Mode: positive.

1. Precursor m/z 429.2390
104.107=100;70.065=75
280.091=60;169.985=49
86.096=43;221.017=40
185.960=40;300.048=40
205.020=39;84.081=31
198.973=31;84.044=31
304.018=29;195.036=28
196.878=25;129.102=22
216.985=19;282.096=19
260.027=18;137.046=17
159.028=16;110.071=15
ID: Fragments with one fitting formula: 137.046 C5H5N4O+, 129.102 C6H13N2O+, 110.071 C5H8N3+, 104.107 C5H14NO+, 86.096 C5H12N+, 84.081 C5H10N+, 84.044 C4H6NO+, 70.065 C4H8N+. Often a marker: 110.071 (histidine immonium), 104.107 (choline), 86.096 (leucine or isoleucine immonium); isomers are possible. Formula: undetermined. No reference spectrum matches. tR 22 s.

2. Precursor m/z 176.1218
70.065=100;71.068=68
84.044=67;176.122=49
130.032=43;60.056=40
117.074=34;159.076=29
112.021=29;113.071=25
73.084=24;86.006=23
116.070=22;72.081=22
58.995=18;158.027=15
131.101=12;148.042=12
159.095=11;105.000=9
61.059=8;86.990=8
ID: Ion formula C6H15N4O2+; adduct and structure open. What was isolated is the M+1 isotope of that ion. tR 22 s.

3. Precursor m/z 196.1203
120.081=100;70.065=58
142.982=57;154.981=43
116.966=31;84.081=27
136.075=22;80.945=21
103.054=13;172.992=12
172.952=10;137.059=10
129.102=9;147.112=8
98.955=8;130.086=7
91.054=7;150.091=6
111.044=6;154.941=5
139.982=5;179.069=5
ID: Fragments with one fitting formula: 150.091 C9H12NO+, 136.075 C8H10NO+, 130.086 C6H12NO2+, 129.102 C6H13N2O+, 120.081 C8H10N+. Often a marker: 136.075 (tyrosine immonium), 120.081 (phenylalanine immonium); isomers are possible. Formula: undetermined. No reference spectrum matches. tR 45 s.

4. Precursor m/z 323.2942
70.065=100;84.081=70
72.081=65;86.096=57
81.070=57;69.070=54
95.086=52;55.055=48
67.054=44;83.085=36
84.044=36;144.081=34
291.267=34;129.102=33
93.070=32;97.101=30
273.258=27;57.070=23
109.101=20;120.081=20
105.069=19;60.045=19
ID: Fragments with one fitting formula: 120.081 C8H10N+, 109.101 C8H13+, 105.069 C8H9+, 97.101 C7H13+, 95.086 C7H11+, 93.070 C7H9+, 86.096 C5H12N+, 84.081 C5H10N+, 84.044 C4H6NO+, 83.085 C6H11+, 81.070 C6H9+, 72.081 C4H10N+, 70.065 C4H8N+, 69.070 C5H9+, 67.054 C5H7+, 60.045 C2H6NO+, 57.070 C4H9+, 55.055 C4H7+. Often a marker: 120.081 (phenylalanine immonium), 86.096 (leucine or isoleucine immonium), 84.081 (lysine or pipecolate immonium); isomers are possible. Formula: undetermined. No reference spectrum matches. tR 94 s.

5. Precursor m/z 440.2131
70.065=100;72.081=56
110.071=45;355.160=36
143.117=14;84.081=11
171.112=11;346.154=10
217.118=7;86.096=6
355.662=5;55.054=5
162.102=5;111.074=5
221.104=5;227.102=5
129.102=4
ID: Fragments with one fitting formula: 171.112 C8H15N2O2+, 162.102 C9H12N3+, 143.117 C7H15N2O+, 110.071 C5H8N3+, 86.096 C5H12N+, 84.081 C5H10N+, 72.081 C4H10N+, 70.065 C4H8N+, 55.054 C4H7+. Often a marker: 110.071 (histidine immonium), 70.065 (proline immonium); isomers are possible. Tentative formulas, best first: C19H30N5O7+, score 0.19. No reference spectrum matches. tR 111 s.

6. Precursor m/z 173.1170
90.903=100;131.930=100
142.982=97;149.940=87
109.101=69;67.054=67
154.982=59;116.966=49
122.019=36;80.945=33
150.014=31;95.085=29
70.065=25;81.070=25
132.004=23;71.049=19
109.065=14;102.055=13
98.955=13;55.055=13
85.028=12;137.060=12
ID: Mass differences fit CH2O2 + H2O to 109.101. Fragments with one fitting formula: 109.101 C8H13+, 102.055 C4H8NO2+, 95.085 C7H11+, 85.028 C4H5O2+, 81.070 C6H9+, 71.049 C4H7O+, 67.054 C5H7+, 55.055 C4H7+. Formula: undetermined. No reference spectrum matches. tR 113 s.

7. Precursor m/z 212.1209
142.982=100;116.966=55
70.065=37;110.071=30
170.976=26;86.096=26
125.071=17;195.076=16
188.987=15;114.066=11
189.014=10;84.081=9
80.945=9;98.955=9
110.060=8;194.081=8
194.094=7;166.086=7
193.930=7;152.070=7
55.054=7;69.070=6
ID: Fragments with one fitting formula: 110.071 C5H8N3+, 86.096 C5H12N+, 84.081 C5H10N+, 70.065 C4H8N+, 69.070 C5H9+, 55.054 C4H7+. Often a marker: 110.071 (histidine immonium), 86.096 (leucine or isoleucine immonium), 70.065 (proline immonium); isomers are possible. Formula: undetermined. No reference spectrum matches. tR 114 s.

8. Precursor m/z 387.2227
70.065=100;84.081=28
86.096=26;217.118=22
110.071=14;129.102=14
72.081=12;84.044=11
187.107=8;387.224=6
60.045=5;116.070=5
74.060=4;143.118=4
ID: Ion formula probably C17H31N4O6+. (p = 0.69). tR 119 s.
Peak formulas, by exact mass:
  60.045 C2H6NO+
  70.065 C4H8N+
  72.081 C4H10N+
  74.060 C3H8NO+
  84.044 C4H6NO+
  84.081 C5H10N+
  86.096 C5H12N+
  110.071 C5H8N3+
  116.070 C5H10NO2+
  129.102 C6H13N2O+
  143.118 C7H15N2O+
  187.107 C8H15N2O3+
  217.118 C9H17N2O4+
  387.224 precursor

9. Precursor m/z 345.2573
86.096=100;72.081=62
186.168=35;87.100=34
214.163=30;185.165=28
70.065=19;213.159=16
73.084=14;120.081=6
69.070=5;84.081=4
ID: [M+H]+ of C17H33N3O4; a weak lead is Val-Leu-Ile, CCC(C)C(NC(=O)C(CC(C)C)NC(=O)C(N)C(C)C)C(=O)O or something close to it. Likely class: Polypeptides. What was isolated is the M+1 isotope of that ion. (p = 0.50). tR 139 s.

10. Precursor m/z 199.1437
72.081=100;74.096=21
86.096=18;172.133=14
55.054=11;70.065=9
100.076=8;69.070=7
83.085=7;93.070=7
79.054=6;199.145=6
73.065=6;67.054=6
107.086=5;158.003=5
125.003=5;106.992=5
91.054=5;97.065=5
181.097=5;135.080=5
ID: Ion formula probably C10H19N2O2+. (p = 0.65). tR 144 s.
Peak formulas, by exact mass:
  55.054 C4H7+
  67.054 C5H7+
  69.070 C5H9+
  70.065 C4H8N+
  72.081 C4H10N+
  73.065 C4H9O+
  74.096 C4H12N+
  79.054 C6H7+
  83.085 C6H11+
  86.096 C5H12N+
  91.054 C7H7+
  93.070 C7H9+
  97.065 C6H9O+
  100.076 C5H10NO+ loss of C5H9NO
  107.086 C8H11+ loss of C2H8N2O2
  135.080 C9H11O+ loss of CH8N2O
  172.133 C9H18NO2+ loss of HCN
  199.145 precursor

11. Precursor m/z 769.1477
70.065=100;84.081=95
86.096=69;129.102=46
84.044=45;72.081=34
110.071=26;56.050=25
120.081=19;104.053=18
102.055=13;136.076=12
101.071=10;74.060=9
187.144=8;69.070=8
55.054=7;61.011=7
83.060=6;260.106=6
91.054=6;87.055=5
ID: Fragments with one fitting formula: 136.076 C8H10NO+, 129.102 C6H13N2O+, 120.081 C8H10N+, 110.071 C5H8N3+, 102.055 C4H8NO2+, 101.071 C4H9N2O+, 91.054 C7H7+, 87.055 C3H7N2O+, 86.096 C5H12N+, 84.081 C5H10N+, 84.044 C4H6NO+, 83.060 C4H7N2+, 74.060 C3H8NO+, 72.081 C4H10N+, 70.065 C4H8N+, 69.070 C5H9+, 56.050 C3H6N+, 55.054 C4H7+. Often a marker: 120.081 (phenylalanine immonium), 110.071 (histidine immonium), 86.096 (leucine or isoleucine immonium); isomers are possible. Formula: undetermined. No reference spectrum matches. tR 147 s.

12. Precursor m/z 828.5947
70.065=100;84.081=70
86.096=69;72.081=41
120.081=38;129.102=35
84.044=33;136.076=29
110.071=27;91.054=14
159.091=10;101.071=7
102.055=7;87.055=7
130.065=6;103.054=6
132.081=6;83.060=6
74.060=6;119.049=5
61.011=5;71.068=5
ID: Fragments with one fitting formula: 159.091 C10H11N2+, 136.076 C8H10NO+, 132.081 C9H10N+, 130.065 C9H8N+, 129.102 C6H13N2O+, 120.081 C8H10N+, 110.071 C5H8N3+, 103.054 C8H7+, 102.055 C4H8NO2+, 101.071 C4H9N2O+, 91.054 C7H7+, 87.055 C3H7N2O+, 86.096 C5H12N+, 84.081 C5H10N+, 84.044 C4H6NO+, 83.060 C4H7N2+, 74.060 C3H8NO+, 72.081 C4H10N+, 70.065 C4H8N+. Often a marker: 136.076 (tyrosine immonium), 120.081 (phenylalanine immonium), 110.071 (histidine immonium); isomers are possible. Formula: undetermined. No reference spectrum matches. tR 152 s.

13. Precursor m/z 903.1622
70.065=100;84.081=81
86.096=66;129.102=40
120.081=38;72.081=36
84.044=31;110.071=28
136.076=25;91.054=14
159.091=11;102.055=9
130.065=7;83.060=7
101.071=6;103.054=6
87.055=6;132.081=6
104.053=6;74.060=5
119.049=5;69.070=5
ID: Fragments with one fitting formula: 159.091 C10H11N2+, 136.076 C8H10NO+, 132.081 C9H10N+, 130.065 C9H8N+, 129.102 C6H13N2O+, 120.081 C8H10N+, 110.071 C5H8N3+, 103.054 C8H7+, 102.055 C4H8NO2+, 101.071 C4H9N2O+, 91.054 C7H7+, 87.055 C3H7N2O+, 86.096 C5H12N+, 84.081 C5H10N+, 84.044 C4H6NO+, 83.060 C4H7N2+, 74.060 C3H8NO+, 72.081 C4H10N+, 70.065 C4H8N+. Often a marker: 136.076 (tyrosine immonium), 120.081 (phenylalanine immonium), 110.071 (histidine immonium); isomers are possible. Formula: undetermined. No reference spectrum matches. tR 152 s.

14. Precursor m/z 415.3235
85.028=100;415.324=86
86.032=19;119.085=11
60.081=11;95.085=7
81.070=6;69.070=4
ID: Likely the lipid CAR 16:1;O (C23H43NO5, [M+H]+). What was isolated is the M+1 isotope of that ion. (p = 0.80). tR 166 s.

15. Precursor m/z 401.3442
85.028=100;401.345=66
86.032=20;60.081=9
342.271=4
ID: Ion formula probably C23H46NO4+. What was isolated is the M+1 isotope of that ion. (p = 0.78). tR 175 s.

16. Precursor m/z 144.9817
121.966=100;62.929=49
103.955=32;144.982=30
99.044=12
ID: Reads as inorganic or metal-containing ion. (p = 0.80). tR 176 s.

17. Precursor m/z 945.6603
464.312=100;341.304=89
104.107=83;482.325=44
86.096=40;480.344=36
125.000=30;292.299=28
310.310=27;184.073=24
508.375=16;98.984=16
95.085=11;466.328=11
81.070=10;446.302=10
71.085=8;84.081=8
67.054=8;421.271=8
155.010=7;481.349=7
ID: Fragments with one fitting formula: 104.107 C5H14NO+, 95.085 C7H11+, 86.096 C5H12N+, 84.081 C5H10N+, 81.070 C6H9+, 71.085 C5H11+, 67.054 C5H7+. Often a marker: 104.107 (choline); isomers are possible. Formula: undetermined. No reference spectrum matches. tR 180 s.

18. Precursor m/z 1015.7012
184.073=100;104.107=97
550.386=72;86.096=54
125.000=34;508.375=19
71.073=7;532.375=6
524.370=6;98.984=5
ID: Fragments with one fitting formula: 104.107 C5H14NO+, 86.096 C5H12N+. Often a marker: 104.107 (choline); isomers are possible. Formula: undetermined. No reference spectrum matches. tR 184 s.

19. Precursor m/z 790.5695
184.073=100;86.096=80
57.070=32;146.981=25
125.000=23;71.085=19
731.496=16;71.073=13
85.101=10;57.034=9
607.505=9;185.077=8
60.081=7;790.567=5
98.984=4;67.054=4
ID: Ion formula probably C44H82NNaO7P+. Likely class: Glycerophospholipids. (p = 0.56). tR 200 s.
Peak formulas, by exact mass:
  57.034 C3H5O+
  57.070 C4H9+
  60.081 C3H10N+
  67.054 C5H7+
  71.085 C5H11+
  85.101 C6H13+
  86.096 C5H12N+
  146.981 C2H5NaO4P+
  731.496 C41H73NaO7P+ loss of C3H9N
  790.567 precursor

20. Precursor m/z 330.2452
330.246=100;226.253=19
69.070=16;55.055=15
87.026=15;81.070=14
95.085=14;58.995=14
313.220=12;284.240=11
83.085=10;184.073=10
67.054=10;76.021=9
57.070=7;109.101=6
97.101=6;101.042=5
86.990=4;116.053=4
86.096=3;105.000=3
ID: Mass differences fit NH3 to 313.220, CH2O2 to 284.240. Tentative formulas, best first: C18H36NO2S+, score 0.60. Top candidate: [M+H]+ of C18H35NO2S. Under C18H36NO2S+: fragments: 313.220 C18H33O2S+, 284.240 C17H34NS+, 226.253 C15H32N+, 116.053 C5H10NS+, 109.101 C8H13+, 105.000 C3H5O2S+, 101.042 C5H9S+, 97.101 C7H13+, 95.085 C7H11+, 87.026 C4H7S+, 86.990 C3H3OS+, 86.096 C5H12N+, 83.085 C6H11+, 81.070 C6H9+, 76.021 C2H6NS+, 69.070 C5H9+, 67.054 C5H7+, 58.995 C2H3S+, 57.070 C4H9+, 55.055 C4H7+. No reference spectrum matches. tR 216 s.

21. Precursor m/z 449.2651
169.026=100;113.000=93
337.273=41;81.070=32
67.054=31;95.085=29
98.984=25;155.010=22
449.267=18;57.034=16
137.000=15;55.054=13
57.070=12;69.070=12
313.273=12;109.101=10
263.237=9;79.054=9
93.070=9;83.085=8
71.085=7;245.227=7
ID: [M+H]+ of C22H41O7P; a weak lead is CCCCCC=CCC=CCCCCCCCC(=O)OCC(O)COP(=O)(O)OC or something close to it. (p = 0.52). tR 216 s.
Ranked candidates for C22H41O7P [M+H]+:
  CCCCCC=CCC=CCCCCCCCC(=O)OCC(O)COP(=O)(O)OC (0.50)
  CCCCCC=CCC=CCCCCCCCC(=O)OC(CO)COP(=O)(O)OC (in silico) (0.04)
  other (0.46)
Peak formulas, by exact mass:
  55.054 C4H7+
  57.034 C3H5O+
  57.070 C4H9+
  67.054 C5H7+
  69.070 C5H9+
  71.085 C5H11+
  79.054 C6H7+
  81.070 C6H9+
  83.085 C6H11+
  93.070 C7H9+
  95.085 C7H11+
  98.984 H4O4P+
  109.101 C8H13+
  113.000 CH6O4P+
  137.000 C3H6O4P+
  155.010 C3H8O5P+
  169.026 C4H10O5P+
  245.227 C18H29+
  263.237 C18H31O+
  313.273 C19H37O3+
  337.273 C21H37O3+
  449.267 precursor

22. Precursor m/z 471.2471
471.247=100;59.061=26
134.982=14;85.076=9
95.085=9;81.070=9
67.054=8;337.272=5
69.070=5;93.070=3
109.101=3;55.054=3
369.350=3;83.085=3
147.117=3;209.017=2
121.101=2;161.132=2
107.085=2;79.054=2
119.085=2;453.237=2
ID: Ion formula C22H41NaO7P+; adduct and structure open. (p = 0.92). tR 231 s.
Peak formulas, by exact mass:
  55.054 C4H7+
  67.054 C5H7+
  69.070 C5H9+
  79.054 C6H7+
  81.070 C6H9+
  83.085 C6H11+
  93.070 C7H9+
  95.085 C7H11+
  107.085 C8H11+
  109.101 C8H13+
  119.085 C9H11+
  121.101 C9H13+
  134.982 CH5NaO4P+
  147.117 C11H15+
  161.132 C12H17+
  209.017 C4H11NaO6P+
  337.272 C21H37O3+
  453.237 C22H39NaO6P+ loss of H2O
  471.247 precursor

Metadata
Source: Mus musculus
Acquired on: Q Exactive
Preparation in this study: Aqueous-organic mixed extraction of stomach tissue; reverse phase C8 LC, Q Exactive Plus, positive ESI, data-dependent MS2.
Health: Chagas disease (infected)
Stomach position: left
Method: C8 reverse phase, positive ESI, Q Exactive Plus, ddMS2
Material: stomach tissue
Time: 12 days
Dataset: Mice GIMap Stomach Positive
